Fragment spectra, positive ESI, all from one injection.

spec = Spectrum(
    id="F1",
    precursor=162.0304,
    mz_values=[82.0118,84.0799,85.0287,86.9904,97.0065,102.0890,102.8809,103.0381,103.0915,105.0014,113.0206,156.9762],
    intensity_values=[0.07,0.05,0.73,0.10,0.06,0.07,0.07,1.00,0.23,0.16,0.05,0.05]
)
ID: Fragments with one fitting formula: 85.0287 C4H5O2+. No formula scored well. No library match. It comes off at 15 s.

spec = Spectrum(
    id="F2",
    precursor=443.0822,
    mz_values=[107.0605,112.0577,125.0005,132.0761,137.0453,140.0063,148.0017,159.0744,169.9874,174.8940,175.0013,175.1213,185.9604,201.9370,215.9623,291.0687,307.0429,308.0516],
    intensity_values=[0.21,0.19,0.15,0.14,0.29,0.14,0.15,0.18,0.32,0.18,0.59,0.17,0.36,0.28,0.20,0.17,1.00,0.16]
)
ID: Fragments with one fitting formula: 107.0605 C6H7N2+. No formula scored well. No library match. It comes off at 31 s.

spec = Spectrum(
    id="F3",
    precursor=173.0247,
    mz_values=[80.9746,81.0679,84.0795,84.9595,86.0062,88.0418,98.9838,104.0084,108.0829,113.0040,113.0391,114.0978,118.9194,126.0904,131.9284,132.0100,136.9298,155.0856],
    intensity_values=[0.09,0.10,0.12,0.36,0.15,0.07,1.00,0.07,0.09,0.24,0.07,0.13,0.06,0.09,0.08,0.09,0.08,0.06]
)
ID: Precursor loses C2H4O2 to 113.0040. Fragments with one fitting formula: 113.0391 C9H5+. No formula scored well. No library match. It comes off at 60 s.

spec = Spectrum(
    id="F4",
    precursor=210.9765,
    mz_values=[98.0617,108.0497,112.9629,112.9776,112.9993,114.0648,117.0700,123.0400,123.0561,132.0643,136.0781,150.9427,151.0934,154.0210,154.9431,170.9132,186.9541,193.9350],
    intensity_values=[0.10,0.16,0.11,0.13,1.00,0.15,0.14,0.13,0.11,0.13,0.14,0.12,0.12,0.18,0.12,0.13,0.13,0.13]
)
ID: Precursor loses H3PO4 to 112.9993. No formula scored well. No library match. It comes off at 62 s.

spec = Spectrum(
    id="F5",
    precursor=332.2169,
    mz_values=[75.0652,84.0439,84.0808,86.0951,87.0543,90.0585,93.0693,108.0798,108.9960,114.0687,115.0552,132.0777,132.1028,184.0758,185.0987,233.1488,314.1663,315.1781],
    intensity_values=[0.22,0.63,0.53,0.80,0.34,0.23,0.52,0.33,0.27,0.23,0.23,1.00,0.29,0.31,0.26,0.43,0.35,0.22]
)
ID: Fragments with one fitting formula: 132.1028 C6H14NO2+, 115.0552 C9H7+, 93.0693 C7H9+, 87.0543 C3H7N2O+, 84.0808 C5H10N+, 84.0439 C4H6NO+. Possible markers: 84.0808 (lysine or pipecolate immonium), 84.0439 (glutamate or glutamine fragment). No formula scored well. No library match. It comes off at 141 s.

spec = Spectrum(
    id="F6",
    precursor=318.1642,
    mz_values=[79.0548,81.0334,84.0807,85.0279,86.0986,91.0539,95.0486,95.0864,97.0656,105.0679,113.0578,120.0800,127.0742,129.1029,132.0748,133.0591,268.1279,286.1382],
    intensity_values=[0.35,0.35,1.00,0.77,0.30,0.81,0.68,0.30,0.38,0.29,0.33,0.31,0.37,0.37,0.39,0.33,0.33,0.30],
    ann=["C6H7+","C5H5O+","C5H10N+","C4H5O2+","","C7H7+","C6H7O+","C7H11+","C6H9O+","","","C8H10N+ loss of C5H14N2O6","","C6H13N2O+ loss of C7H11NO5","","","C12H18N3O4+ loss of CH6O2","C12H20N3O5+ loss of CH4O"]
)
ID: Best ion formula, uncertain: C13H24N3O6+. This spectrum alone may not be enough to confirm it. Estimated probability 0.55. It comes off at 141 s.
Structure candidates for C13H23N3O6 [M+H]+, most likely first: Leu-Asp-Ala, CC(C)CC(N)C(=O)NC(CC(=O)O)C(=O)NC(C)C(=O)O, p=0.08; Ile-Asp-Ala, CCC(C)C(N)C(=O)NC(CC(=O)O)C(=O)NC(C)C(=O)O, p=0.05; none of these, p=0.87

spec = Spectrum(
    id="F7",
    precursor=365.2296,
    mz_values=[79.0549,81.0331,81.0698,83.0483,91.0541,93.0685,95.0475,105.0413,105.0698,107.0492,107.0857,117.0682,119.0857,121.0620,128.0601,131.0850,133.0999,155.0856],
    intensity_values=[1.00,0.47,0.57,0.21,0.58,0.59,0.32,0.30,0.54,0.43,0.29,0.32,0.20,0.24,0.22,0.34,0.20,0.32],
    ann=["C6H7+","C5H5O+","C6H9+","C5H7O+","C7H7+","","","","C8H9+","C7H7O+","C8H11+","","C9H11+","","","C10H11+","","C12H11+"]
)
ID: Ion formula C21H33O5+; adduct and structure open. This scan alone may not settle the call. Estimated probability 0.95. It comes off at 179 s.

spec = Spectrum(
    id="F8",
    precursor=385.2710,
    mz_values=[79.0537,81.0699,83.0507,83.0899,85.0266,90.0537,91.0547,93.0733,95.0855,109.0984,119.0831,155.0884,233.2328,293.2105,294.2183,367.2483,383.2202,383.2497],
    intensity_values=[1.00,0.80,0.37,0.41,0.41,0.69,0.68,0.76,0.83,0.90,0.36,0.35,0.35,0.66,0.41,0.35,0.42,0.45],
    ann=["C6H7+","C6H9+","","","C2H6NaO2+","","C7H7+","","C7H11+","","","","","","","","",""]
)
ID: Best ion formula, uncertain: C23H38NaO3+. Estimated probability 0.56. It comes off at 225 s.

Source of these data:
Sample origin: Mus musculus
Instrument: maXis
Study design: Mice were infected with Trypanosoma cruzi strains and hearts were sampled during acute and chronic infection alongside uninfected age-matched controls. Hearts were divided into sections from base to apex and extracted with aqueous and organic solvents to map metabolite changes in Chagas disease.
Material: heart tissue
Health: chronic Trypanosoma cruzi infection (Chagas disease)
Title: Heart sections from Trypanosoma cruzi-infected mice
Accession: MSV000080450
